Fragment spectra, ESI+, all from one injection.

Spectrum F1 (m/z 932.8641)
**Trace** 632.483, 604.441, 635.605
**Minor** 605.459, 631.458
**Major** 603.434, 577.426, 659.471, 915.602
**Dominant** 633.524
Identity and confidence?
Tentative composition C59H114NO6+. Some main peaks are unassigned, so the spectrum may be mixed. RT 20.3 min.

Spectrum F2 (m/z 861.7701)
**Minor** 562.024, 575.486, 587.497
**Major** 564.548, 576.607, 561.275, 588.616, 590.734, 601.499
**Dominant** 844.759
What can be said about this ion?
Tentative composition C54H102NO6+. The selected precursor is its M+1 isotope peak. Confidence 0.64. RT 24.3 min.

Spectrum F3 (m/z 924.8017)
**Trace** 579.542, 313.134, 626.051, 601.380, 889.397
**Minor** 603.582 [C44H75+], 651.617, 625.477 [C40H65O5+]
**Dominant** 907.627, 577.492 [C40H65O2+]
What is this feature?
Tentative composition C59H106NO6+. Confidence 0.74. RT 25.6 min.

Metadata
Organism: Mus musculus
Instrument: LTQ-FT Thermo Scientific
Treatment: fed high-fat diet
Genotype: wild type
Material: hepatocyte lipid droplets
Method: phospholipid positive mode LC-MS, FT-ICR
Study: MetaboLights MTBLS26 - GNPS Lipidomic analysis of lipid droplets from murine hepatocytes reveals distinct signatures for nutritional stress.
Keywords: murine
Repository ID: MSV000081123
